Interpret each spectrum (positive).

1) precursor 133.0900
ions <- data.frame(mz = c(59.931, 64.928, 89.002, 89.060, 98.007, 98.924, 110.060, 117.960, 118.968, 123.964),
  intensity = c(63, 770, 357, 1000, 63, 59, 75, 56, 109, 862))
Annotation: Formula: undetermined. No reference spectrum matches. It comes off at 701 s.

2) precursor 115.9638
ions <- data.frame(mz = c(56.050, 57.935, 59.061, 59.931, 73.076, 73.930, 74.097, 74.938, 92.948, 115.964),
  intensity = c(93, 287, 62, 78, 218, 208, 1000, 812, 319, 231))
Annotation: Likely inorganic or metal-containing ion. (p = 0.80). It comes off at 701 s.

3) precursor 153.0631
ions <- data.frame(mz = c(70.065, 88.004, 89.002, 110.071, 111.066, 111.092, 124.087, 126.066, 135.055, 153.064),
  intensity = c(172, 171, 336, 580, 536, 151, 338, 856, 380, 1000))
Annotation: Fragments with one fitting formula: 111.066 C4H7N4+, 70.065 C4H8N+. Commonly read as 70.065 (proline immonium), though other structures fit. Formula: undetermined. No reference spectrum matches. It comes off at 702 s.

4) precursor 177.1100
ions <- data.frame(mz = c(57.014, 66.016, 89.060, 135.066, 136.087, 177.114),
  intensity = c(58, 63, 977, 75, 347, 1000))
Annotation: The ion at 89.060 would be the monomer if this is a proton-bound dimer. Formula: undetermined. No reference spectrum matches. It comes off at 701 s.

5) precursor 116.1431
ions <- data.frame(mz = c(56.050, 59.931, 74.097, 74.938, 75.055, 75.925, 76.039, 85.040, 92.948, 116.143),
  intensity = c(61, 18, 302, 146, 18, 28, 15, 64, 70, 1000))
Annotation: Likely formula C7H17N ([M+H]+, ion C7H18N+). It comes off at 702 s.

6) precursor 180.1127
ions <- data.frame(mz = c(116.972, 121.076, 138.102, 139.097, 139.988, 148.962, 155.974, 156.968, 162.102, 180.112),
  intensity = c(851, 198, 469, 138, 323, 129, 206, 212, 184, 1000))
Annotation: Ion formula probably C9H14N3O+. It comes off at 705 s.

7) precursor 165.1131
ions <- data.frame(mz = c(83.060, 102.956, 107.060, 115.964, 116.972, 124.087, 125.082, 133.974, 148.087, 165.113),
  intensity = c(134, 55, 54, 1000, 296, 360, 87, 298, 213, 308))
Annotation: Ion formula probably C8H13N4+. A better scan would help confirm this. Some main peaks are unassigned, so the spectrum may be mixed. It comes off at 692 s.

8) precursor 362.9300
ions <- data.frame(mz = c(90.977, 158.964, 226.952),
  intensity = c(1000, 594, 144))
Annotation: Probably not a sample metabolite as such: salt cluster ion, C2H9O10SNa6+. (p = 0.97). It comes off at 699 s.

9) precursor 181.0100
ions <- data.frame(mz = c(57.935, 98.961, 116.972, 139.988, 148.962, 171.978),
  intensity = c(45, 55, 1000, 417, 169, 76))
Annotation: Likely inorganic or metal-containing ion. (p = 0.80). It comes off at 684 s.

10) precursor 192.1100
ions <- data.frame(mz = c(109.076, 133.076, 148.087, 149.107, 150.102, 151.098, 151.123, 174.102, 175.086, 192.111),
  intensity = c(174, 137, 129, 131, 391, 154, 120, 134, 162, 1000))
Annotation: Fragments with one fitting formula: 151.098 C7H11N4+, 150.102 C8H12N3+, 148.087 C8H10N3+, 109.076 C6H9N2+. Formula: undetermined. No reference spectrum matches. It comes off at 706 s.

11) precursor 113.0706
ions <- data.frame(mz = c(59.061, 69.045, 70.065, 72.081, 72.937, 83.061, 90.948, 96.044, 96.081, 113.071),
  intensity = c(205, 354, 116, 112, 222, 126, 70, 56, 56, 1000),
  ann = c("C2H7N2+ loss of C3H2O", "C3H5N2+ loss of C2H4O", "C4H8N+ loss of HNCO", NA, NA, "C4H7N2+ loss of CH2O", NA, "C5H6NO+ loss of NH3", NA, "C5H9N2O+ precursor"))
Annotation: Likely formula C5H8N2O ([M+H]+, ion C5H9N2O+). (p = 0.90). It comes off at 705 s.
Structure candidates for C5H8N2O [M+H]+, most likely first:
0.18 OCCn1ccnc1
0.82 something else

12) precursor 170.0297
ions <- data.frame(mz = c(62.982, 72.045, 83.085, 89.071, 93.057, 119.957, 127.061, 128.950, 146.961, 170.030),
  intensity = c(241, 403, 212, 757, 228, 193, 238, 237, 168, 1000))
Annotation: Formula: undetermined. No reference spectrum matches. It comes off at 702 s.

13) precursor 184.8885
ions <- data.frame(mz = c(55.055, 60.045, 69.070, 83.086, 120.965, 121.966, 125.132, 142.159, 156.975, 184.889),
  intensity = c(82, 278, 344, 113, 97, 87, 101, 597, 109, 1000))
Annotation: Formula: undetermined. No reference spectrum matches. It comes off at 705 s.

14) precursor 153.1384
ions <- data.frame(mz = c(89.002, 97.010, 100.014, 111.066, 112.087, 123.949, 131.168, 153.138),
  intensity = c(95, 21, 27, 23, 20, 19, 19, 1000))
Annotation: Ion formula probably C9H17N2+. A better scan would help confirm this. It comes off at 689 s.

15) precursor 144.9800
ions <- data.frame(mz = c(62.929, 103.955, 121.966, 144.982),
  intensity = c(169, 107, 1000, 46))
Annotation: Likely inorganic or metal-containing ion. A better scan would help confirm this. (p = 0.78). It comes off at 689 s.

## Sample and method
Source: Mus musculus
MS platform: Q Exactive
Preparation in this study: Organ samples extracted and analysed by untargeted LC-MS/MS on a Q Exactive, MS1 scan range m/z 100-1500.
Sample: sex: female; material: liver
Title: ABX 3D Mouse Plates 22-28
